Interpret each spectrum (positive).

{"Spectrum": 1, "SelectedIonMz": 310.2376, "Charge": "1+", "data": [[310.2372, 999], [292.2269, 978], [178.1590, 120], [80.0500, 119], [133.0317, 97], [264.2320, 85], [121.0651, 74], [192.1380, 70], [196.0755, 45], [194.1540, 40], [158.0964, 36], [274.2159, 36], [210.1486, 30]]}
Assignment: Composition C18H32NO3+; not identified further. Observed at 2.8 min.

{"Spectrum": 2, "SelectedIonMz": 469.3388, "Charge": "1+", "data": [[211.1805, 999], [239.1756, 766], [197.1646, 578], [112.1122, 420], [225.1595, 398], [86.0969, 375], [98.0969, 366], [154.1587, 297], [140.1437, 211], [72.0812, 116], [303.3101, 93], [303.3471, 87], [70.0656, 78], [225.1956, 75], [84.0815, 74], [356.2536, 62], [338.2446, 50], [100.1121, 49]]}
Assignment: Small ions: 140.1437 C9H18N+, 112.1122 C7H14N+, 98.0969 C6H12N+, 86.0969 C5H12N+, 72.0812 C4H10N+, 70.0656 C4H8N+. No formula scored well. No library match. Observed at 2.9 min.

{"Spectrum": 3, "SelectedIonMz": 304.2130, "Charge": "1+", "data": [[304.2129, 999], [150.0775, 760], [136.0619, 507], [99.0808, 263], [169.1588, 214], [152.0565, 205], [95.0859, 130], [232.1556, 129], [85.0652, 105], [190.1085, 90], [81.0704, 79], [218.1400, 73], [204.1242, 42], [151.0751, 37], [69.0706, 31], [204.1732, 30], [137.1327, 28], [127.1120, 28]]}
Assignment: Small ions: 169.1588 C11H21O+, 150.0775 C6H8N5+, 136.0619 C5H6N5+, 99.0808 C6H11O+, 95.0859 C7H11+, 85.0652 C5H9O+, 81.0704 C6H9+. Ranked ion formulas (unconfirmed): C16H26N5O+ (75% of fragment height). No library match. Observed at 2.9 min.

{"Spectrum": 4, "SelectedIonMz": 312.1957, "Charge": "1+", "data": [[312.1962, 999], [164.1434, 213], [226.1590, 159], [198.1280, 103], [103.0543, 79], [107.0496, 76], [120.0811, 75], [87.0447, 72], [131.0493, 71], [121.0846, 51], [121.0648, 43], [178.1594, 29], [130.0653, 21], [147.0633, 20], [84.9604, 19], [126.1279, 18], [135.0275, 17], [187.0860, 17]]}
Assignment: C20H26NO2+; most likely C20H25NO2 as [M+H]+. No structure assigned. Observed at 2.9 min.
Peaks: m/z 312.1962 precursor | m/z 226.1590 C16H20N+ | m/z 198.1280 C14H16N+ | m/z 178.1594 C12H20N+ | m/z 164.1434 C11H18N+ | m/z 131.0493 C9H7O+ | m/z 130.0653 C9H8N+ | m/z 126.1279 C8H16N+ | m/z 121.0648 C8H9O+ | m/z 120.0811 C8H10N+ | m/z 107.0496 C7H7O+ | m/z 103.0543 C8H7+ | m/z 87.0447 C4H7O2+

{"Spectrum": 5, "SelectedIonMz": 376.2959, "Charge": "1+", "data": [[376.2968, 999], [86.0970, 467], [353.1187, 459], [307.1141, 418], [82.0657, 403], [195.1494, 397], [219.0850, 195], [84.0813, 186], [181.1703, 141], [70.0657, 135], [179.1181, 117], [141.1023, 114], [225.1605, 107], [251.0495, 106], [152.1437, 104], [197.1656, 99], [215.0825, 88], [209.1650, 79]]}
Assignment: Tentative composition C22H38N3O2+. This ion alone may not settle the call. Observed at 2.9 min.
Peaks: m/z 376.2968 precursor | m/z 225.1605 C12H21N2O2+ | m/z 209.1650 C12H21N2O+ | m/z 197.1656 C11H21N2O+ | m/z 195.1494 C11H19N2O+ | m/z 181.1703 C11H21N2+ | m/z 179.1181 C10H15N2O+ | m/z 152.1437 C10H18N+ | m/z 141.1023 C7H13N2O+ | m/z 86.0970 C5H12N+ | m/z 84.0813 C5H10N+ | m/z 82.0657 C5H8N+ | m/z 70.0657 C4H8N+

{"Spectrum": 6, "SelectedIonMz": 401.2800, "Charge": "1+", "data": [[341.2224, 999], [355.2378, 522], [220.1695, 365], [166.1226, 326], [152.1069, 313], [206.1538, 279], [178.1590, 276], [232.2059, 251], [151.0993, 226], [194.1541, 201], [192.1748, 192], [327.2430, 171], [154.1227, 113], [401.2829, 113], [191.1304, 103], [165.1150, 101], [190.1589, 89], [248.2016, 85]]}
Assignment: C24H37N2O3+; most likely C24H36N2O3 as [M+H]+. No structure assigned. Observed at 2.9 min.
Peaks: m/z 401.2829 precursor | m/z 341.2224 C21H29N2O2+ | m/z 327.2430 C21H31N2O+ | m/z 248.2016 C16H26NO+ | m/z 232.2059 C16H26N+ | m/z 220.1695 C14H22NO+ | m/z 206.1538 C13H20NO+ | m/z 194.1541 C12H20NO+ | m/z 192.1748 C13H22N+ | m/z 191.1304 C12H17NO+• | m/z 190.1589 C13H20N+ | m/z 178.1590 C12H20N+ | m/z 166.1226 C10H16NO+ | m/z 165.1150 C10H15NO+• | m/z 154.1227 C9H16NO+ | m/z 152.1069 C9H14NO+ | m/z 151.0993 C9H13NO+•

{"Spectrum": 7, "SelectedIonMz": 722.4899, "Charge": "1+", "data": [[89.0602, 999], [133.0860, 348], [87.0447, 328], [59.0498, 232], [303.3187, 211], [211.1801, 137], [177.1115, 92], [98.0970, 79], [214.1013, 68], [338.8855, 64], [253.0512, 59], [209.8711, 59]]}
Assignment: Small ions: 133.0860 C6H13O3+, 98.0970 C6H12N+, 89.0602 C4H9O2+, 87.0447 C4H7O2+, 59.0498 C3H7O+. No formula scored well. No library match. Observed at 2.9 min.

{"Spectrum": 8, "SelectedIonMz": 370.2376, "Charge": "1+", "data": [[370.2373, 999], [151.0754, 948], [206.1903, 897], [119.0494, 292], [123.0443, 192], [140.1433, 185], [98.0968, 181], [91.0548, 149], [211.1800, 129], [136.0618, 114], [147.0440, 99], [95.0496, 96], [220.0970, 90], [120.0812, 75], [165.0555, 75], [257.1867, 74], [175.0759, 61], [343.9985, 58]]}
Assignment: Composition C23H32NO3+; not identified further. This scan alone may not settle the call. Observed at 3.0 min.
Peaks: m/z 370.2373 precursor | m/z 220.0970 C12H14NO3+ | m/z 206.1903 C14H24N+ | m/z 175.0759 C11H11O2+ | m/z 165.0555 C9H9O3+ | m/z 151.0754 C9H11O2+ | m/z 147.0440 C9H7O2+ | m/z 140.1433 C9H18N+ | m/z 123.0443 C7H7O2+ | m/z 120.0812 C8H10N+ | m/z 119.0494 C8H7O+ | m/z 98.0968 C6H12N+ | m/z 95.0496 C6H7O+ | m/z 91.0548 C7H7+

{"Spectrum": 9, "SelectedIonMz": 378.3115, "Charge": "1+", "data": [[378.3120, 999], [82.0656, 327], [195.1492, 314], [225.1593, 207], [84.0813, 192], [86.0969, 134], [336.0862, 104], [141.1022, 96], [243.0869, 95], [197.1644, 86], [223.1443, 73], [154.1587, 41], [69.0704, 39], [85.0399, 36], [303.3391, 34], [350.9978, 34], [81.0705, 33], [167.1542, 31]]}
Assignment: Tentative composition C22H40N3O2+. Observed at 3.0 min.
Peaks: m/z 378.3120 precursor | m/z 223.1443 C12H19N2O2+ | m/z 195.1492 C11H19N2O+ | m/z 167.1542 C10H19N2+ | m/z 154.1587 C10H20N+ | m/z 141.1022 C7H13N2O+ | m/z 86.0969 C5H12N+ | m/z 85.0399 C3H5N2O+ | m/z 84.0813 C5H10N+ | m/z 82.0656 C5H8N+ | m/z 81.0705 C6H9+ | m/z 69.0704 C5H9+

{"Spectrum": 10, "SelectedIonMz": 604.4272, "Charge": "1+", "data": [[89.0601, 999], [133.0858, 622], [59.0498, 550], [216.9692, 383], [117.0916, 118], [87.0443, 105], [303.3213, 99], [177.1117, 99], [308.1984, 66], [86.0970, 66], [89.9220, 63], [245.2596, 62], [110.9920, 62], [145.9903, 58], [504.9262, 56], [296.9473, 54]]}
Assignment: Small ions: 133.0858 C6H13O3+, 117.0916 C6H13O2+, 89.0601 C4H9O2+, 87.0443 C4H7O2+, 86.0970 C5H12N+. No formula scored well. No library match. Observed at 3.0 min.

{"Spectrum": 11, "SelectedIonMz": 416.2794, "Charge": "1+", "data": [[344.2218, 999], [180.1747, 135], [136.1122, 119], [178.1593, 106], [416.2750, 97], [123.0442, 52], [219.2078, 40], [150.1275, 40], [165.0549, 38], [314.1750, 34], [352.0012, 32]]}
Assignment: Tentative composition C25H38NO4+. Observed at 3.1 min.

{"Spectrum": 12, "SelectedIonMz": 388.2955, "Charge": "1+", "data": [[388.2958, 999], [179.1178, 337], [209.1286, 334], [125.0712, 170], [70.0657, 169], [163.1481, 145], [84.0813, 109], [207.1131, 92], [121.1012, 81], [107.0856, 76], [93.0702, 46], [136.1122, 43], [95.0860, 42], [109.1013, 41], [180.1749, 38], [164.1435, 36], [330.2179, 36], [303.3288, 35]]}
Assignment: Ranked ion formulas (unconfirmed): C23H38N3O2+ (91% of fragment height). If right, neutral C23H37N3O2, [M+H]+. Under C23H38N3O2+: fragment formulas: 330.2179 C19H28N3O2+, 209.1286 C11H17N2O2+, 207.1131 C11H15N2O2+, 180.1749 C12H22N+, 179.1178 C10H15N2O+, 164.1435 C11H18N+, 163.1481 C12H19+, 136.1122 C9H14N+, 125.0712 C6H9N2O+, 121.1012 C9H13+, 109.1013 C8H13+, 107.0856 C8H11+, 95.0860 C7H11+, 93.0702 C7H9+, 84.0813 C5H10N+, 70.0657 C4H8N+. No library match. Observed at 3.1 min.

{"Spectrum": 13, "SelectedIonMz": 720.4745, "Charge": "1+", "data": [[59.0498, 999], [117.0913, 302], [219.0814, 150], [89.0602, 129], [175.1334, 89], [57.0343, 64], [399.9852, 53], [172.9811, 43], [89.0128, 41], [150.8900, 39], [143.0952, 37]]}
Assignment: Small ions: 117.0913 C6H13O2+, 89.0602 C4H9O2+. No formula scored well. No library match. Observed at 3.1 min.

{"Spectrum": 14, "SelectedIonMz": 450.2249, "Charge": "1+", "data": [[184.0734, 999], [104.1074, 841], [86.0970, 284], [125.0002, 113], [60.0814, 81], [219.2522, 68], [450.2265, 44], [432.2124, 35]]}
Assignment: Ranked ion formulas (unconfirmed): C20H37NO8P+ (77% of fragment height); C25H33NNaO5+ (80% of fragment height). If right, neutral C20H36NO8P, [M+H]+. Under C20H37NO8P+: peaks explained: 184.0734 C5H15NO4P+, 125.0002 C2H6O4P+, 104.1074 C5H14NO+, 86.0970 C5H12N+, 60.0814 C3H10N+. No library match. Observed at 3.1 min.

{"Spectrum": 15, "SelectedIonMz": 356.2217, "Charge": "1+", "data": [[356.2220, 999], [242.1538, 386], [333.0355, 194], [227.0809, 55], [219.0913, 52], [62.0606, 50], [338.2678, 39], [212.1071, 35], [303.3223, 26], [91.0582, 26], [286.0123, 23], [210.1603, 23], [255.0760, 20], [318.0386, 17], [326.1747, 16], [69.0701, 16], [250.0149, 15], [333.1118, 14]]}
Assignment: Tentative composition C22H30NO3+. Observed at 3.1 min.
Peaks: m/z 356.2220 precursor | m/z 242.1538 C16H20NO+ | m/z 212.1071 C14H14NO+ | m/z 69.0701 C5H9+ | m/z 62.0606 C2H8NO+

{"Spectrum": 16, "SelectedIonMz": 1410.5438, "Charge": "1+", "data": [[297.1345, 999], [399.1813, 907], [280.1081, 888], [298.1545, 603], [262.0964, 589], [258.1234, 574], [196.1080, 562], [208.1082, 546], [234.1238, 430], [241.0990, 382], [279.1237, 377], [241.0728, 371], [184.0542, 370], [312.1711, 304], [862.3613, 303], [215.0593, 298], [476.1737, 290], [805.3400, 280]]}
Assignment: No formula scored well. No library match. Observed at 3.2 min.

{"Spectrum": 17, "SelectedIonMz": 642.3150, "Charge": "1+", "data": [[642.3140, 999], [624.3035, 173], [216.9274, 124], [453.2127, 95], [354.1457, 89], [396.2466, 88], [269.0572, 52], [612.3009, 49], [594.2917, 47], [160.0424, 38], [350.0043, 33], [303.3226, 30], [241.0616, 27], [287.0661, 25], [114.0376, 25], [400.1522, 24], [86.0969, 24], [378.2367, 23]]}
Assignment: Small ions: 86.0969 C5H12N+. No formula scored well. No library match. Observed at 3.2 min.

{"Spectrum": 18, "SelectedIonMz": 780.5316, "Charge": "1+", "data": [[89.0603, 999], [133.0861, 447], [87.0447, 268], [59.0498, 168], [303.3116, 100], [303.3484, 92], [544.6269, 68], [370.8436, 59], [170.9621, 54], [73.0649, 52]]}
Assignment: Small ions: 133.0861 C6H13O3+, 89.0603 C4H9O2+, 87.0447 C4H7O2+, 73.0649 C4H9O+, 59.0498 C3H7O+. No formula scored well. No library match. Observed at 3.2 min.

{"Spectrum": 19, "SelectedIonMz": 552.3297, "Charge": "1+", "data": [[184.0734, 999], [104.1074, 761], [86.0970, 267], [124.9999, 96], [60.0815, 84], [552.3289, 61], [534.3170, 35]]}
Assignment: Tentatively the lipid LPC 18:2;O2 (C26H50NO9P, [M+H]+). Observed at 3.2 min.
Peaks: m/z 552.3289 precursor | m/z 184.0734 C5H15NO4P+ | m/z 124.9999 C2H6O4P+ | m/z 104.1074 C5H14NO+ | m/z 86.0970 C5H12N+ | m/z 60.0815 C3H10N+

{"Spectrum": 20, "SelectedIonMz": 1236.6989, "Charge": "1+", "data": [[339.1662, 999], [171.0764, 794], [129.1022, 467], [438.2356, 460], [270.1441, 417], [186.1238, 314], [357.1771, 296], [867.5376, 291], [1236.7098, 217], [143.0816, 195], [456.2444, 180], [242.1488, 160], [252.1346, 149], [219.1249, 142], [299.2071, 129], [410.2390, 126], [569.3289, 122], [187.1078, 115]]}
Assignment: Tentative composition C60H94N13O15+. Observed at 3.2 min.
Peaks: m/z 1236.7098 precursor | m/z 410.2390 C18H36NO9+ | m/z 299.2071 C12H25N7O2+• | m/z 270.1441 C10H18N6O3+• | m/z 252.1346 C12H18N3O3+ | m/z 219.1249 C11H15N4O+ | m/z 187.1078 C8H15N2O3+ | m/z 186.1238 C8H16N3O2+ | m/z 171.0764 C7H11N2O3+ | m/z 143.0816 C6H11N2O2+ | m/z 129.1022 C6H13N2O+

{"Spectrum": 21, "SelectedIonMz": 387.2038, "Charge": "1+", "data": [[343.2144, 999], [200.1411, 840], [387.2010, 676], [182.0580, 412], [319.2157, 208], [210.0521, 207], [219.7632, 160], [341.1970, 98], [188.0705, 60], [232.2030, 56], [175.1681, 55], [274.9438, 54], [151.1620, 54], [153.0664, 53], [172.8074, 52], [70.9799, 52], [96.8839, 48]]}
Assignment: Mass differences fit CO2 to 343.2144. Small ions: 153.0664 C7H9N2O2+. Ranked ion formulas (unconfirmed): C18H32N2O5P+ (55% of fragment height). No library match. Observed at 3.3 min.

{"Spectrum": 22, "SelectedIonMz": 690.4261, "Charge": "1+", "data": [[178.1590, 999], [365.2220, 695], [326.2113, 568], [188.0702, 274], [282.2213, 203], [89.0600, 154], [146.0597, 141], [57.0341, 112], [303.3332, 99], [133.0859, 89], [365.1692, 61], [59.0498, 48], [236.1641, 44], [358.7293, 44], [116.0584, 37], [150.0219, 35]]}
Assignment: Small ions: 133.0859 C6H13O3+, 89.0600 C4H9O2+, 57.0341 C3H5O+. No formula scored well. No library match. Observed at 3.3 min.

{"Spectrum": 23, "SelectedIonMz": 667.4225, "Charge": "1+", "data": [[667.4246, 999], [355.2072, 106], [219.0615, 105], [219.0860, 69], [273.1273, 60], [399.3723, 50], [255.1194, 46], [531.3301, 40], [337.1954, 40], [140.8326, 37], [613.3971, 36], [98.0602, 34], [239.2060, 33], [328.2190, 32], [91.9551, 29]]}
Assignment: Tentative composition C31H64NaO13+. This ion alone may not settle the call. Observed at 3.4 min.

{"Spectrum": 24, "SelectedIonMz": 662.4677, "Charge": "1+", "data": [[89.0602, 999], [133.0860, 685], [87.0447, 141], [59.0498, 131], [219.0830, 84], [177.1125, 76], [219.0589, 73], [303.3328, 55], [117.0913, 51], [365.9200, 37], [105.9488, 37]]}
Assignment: C31H68NO13+; most likely C31H64O13 as [M+NH4]+. No structure assigned. Observed at 3.4 min.
Peaks: m/z 177.1125 C8H17O4+ | m/z 133.0860 C6H13O3+ | m/z 117.0913 C6H13O2+ | m/z 89.0602 C4H9O2+ | m/z 87.0447 C4H7O2+ | m/z 59.0498 C3H7O+
Chance of each structure for C31H64O13 [M+NH4]+: 19% CCCCCCCOCCOCCOCCOCCOCCOCCOCCOCCOCCOCCOCCOCCO | 7% CC(CO)OCC(C)OCC(C)OCC(C)OCC(C)OCC(C)OCC(C)OCCOCCOCCOCCOCCO (in silico) | 74% not listed

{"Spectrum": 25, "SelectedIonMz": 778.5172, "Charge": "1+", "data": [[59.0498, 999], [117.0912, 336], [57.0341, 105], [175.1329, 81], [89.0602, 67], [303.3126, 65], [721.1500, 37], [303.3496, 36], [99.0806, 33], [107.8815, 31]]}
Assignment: Small ions: 117.0912 C6H13O2+, 89.0602 C4H9O2+, 57.0341 C3H5O+. No formula scored well. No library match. Observed at 3.4 min.

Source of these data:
Source: Staphylococcus
MS platform: Q Exactive HF
Study design: Butanol-extracted peptides from bacterial culture supernatants of Staphylococcus were analysed by non-targeted LC-MS/MS. The design includes heterologous expression of an antimicrobial peptide gene cluster and knockouts of individual cluster genes, plus cultures in different media.
Preparation in this study: Butanol extraction of culture supernatant; LC-MS/MS on Q Exactive HF.
This injection: medium: BM
Data set: Staphylococcus epidermidis antimicrobial peptides and heterologous BGC knockout
